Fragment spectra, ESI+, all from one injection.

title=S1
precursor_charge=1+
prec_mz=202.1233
[102.092,1],
[145.089,1],
[173.084,1],
[174.092,43] (C11H12NO+ (loss of C2H4)),
[175.095,4],
[202.123,100] (C13H16NO+ precursor)
//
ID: [M+H]+ of C13H15NO; best candidate, uncertain: 6-ethoxy-2,4-dimethylquinoline, CCOc1ccc2nc(C)cc(C)c2c1. (p = 0.67). tR 17.6 min.
Chance of each structure for C13H15NO [M+H]+: 6-ethoxy-2,4-dimethylquinoline, CCOc1ccc2nc(C)cc(C)c2c1 (0.67); not listed (0.33)

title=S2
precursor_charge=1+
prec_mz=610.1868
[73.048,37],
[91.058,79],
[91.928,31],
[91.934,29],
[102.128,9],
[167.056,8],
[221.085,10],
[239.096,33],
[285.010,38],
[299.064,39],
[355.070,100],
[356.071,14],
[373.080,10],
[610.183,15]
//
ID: Reads as siloxane background ion. (p = 0.95). tR 17.6 min.

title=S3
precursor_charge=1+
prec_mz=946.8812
[67.055,6] (C5H7+),
[67.954,5],
[69.071,6] (C5H9+),
[81.071,10] (C6H9+),
[88.113,100],
[89.116,6],
[91.932,51],
[95.086,6] (C7H11+),
[97.102,6] (C7H13+),
[156.042,5],
[239.178,6],
[647.220,6],
[649.613,6] (C42H81O4+),
[675.629,8] (C44H83O4+)
//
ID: The ion is C60H116NO6+. A better scan would help confirm this. (p = 0.97). tR 17.6 min.

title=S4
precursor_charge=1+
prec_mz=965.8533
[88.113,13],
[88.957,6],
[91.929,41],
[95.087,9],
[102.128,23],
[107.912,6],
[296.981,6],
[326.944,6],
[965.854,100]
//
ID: The ion is C61H114NaO6+. This ion alone may not settle the call. tR 17.6 min.

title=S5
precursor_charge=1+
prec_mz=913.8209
[71.086,7] (C5H11+),
[81.071,6] (C6H9+),
[85.102,5] (C6H13+),
[91.927,7],
[91.933,20],
[109.102,6] (C8H13+),
[264.042,3],
[576.481,4],
[607.565,14] (C37H76NaO4+),
[913.822,100] (C57H110NaO6+ precursor)
//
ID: The ion is C57H110NaO6+. This ion alone may not settle the call. (p = 0.98). tR 17.6 min.

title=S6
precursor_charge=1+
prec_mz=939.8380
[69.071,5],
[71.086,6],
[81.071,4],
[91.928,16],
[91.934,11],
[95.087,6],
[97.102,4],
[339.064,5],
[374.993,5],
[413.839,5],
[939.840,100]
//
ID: Ion formula probably C56H111N2O8+. A better scan would help confirm this. tR 17.7 min.

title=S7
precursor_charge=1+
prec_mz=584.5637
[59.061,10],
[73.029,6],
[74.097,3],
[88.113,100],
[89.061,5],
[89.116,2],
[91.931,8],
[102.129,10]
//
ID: Ranked ion formulas (unconfirmed): C36H74NO4+ (score 0.76, explains 70%). Fragments with one fitting formula: 102.129 C6H16N+, 89.061 C4H9O2+, 88.113 C5H14N+, 73.029 C3H5O2+. tR 17.7 min.

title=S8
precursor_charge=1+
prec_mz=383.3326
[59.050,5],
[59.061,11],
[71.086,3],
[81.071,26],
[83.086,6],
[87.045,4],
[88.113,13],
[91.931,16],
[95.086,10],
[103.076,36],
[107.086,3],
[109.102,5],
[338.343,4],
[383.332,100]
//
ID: Fragments with one fitting formula: 109.102 C8H13+, 107.086 C8H11+, 95.086 C7H11+, 88.113 C5H14N+, 87.045 C4H7O2+, 83.086 C6H11+, 81.071 C6H9+, 71.086 C5H11+, 59.061 C2H7N2+, 59.050 C3H7O+. tR 17.8 min.

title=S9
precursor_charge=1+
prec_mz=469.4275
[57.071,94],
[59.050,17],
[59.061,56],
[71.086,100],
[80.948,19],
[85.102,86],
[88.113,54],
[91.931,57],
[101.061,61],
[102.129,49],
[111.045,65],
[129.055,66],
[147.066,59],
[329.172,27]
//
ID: Fragments with one fitting formula: 102.129 C6H16N+, 88.113 C5H14N+, 85.102 C6H13+, 71.086 C5H11+, 59.061 C2H7N2+, 59.050 C3H7O+, 57.071 C4H9+. tR 17.9 min.

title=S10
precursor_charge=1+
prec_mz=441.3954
[55.055,6] (C4H7+),
[57.071,36] (C4H9+),
[59.061,100],
[71.086,48] (C5H11+),
[83.050,4] (C5H7O+),
[85.102,15] (C6H13+),
[87.045,4],
[88.113,17],
[91.930,6],
[101.061,31] (C5H9O2+),
[102.129,4],
[111.045,32] (C6H7O2+),
[129.055,45] (C6H9O3+),
[147.065,30] (C6H11O4+)
//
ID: C27H53O4+; most likely C27H52O4 as [M+H]+. No structure assigned. Likely class: Fatty Acyls. (p = 0.90). tR 17.9 min.
Chance of each structure for C27H52O4 [M+H]+: CCCCCCCCCCCCCOC(=O)CCCCC(=O)OCCCCCCCC (in silico) (0.14); not listed (0.86)

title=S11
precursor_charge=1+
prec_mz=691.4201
[59.062,10],
[85.978,7],
[91.930,11],
[91.959,7],
[197.849,7],
[301.142,41] (C16H22NaO4+),
[315.672,8],
[413.267,100] (C24H38NaO4+),
[536.110,8]
//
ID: C40H60NaO8+; most likely C40H60O8 as [M+Na]+. No structure assigned. (p = 0.79). tR 18.0 min.
Chance of each structure for C40H60O8 [M+Na]+: CCC(C)C(=O)c1c(O)c(CC=C(C)C)c(O)c(C(CCCCC(C)C)c2c(O)c(CC=C(C)C)c(O)c(C(O)C(C)CC)c2O)c1O (in silico) (0.18); not listed (0.82)

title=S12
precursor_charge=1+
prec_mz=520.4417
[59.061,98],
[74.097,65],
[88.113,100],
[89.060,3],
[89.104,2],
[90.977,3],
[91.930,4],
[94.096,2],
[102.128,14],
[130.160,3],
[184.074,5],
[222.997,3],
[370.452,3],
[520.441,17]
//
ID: Fragments with one fitting formula: 102.128 C6H16N+, 88.113 C5H14N+, 74.097 C4H12N+, 59.061 C2H7N2+. tR 18.0 min.

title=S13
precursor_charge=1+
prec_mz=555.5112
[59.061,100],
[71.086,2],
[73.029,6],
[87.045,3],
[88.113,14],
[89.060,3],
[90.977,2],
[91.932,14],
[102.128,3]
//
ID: Ranked ion formulas (unconfirmed): C33H67N2O4+ (score 0.83, explains 71%). If right, neutral C33H66N2O4, [M+H]+. Under C33H67N2O4+: fragment formulas: 88.113 C5H14N+, 73.029 C3H5O2+, 59.061 C2H7N2+. tR 18.0 min.

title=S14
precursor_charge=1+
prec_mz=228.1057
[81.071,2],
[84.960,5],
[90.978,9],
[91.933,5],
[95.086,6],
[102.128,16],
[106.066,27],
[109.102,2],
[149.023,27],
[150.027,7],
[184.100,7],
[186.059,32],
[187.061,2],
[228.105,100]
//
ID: Ion formula probably C11H18NO2S+. This spectrum alone may not be enough to confirm it. tR 18.2 min.

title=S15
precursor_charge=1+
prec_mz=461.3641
[57.071,71] (C4H9+),
[59.061,71],
[71.086,83] (C5H11+),
[85.102,100] (C6H13+),
[88.113,25],
[91.928,26],
[91.934,26],
[99.117,9] (C7H15+),
[104.992,7],
[128.035,7],
[149.024,70] (C8H5O3+),
[326.672,7],
[363.659,7],
[441.676,8]
//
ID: [M+H]+ of C29H48O4; a weak lead is 2-O-(8-methylnonyl) 1-O-undecyl benzene-1,2-dicarboxylate, CCCCCCCCCCCOC(=O)c1ccccc1C(=O)OCCCCCCCC(C)C or something close to it. A better scan would help confirm this. (p = 0.51). tR 18.2 min.

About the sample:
Sample origin: Homo sapiens
Acquired on: Q-Exactive
Preparation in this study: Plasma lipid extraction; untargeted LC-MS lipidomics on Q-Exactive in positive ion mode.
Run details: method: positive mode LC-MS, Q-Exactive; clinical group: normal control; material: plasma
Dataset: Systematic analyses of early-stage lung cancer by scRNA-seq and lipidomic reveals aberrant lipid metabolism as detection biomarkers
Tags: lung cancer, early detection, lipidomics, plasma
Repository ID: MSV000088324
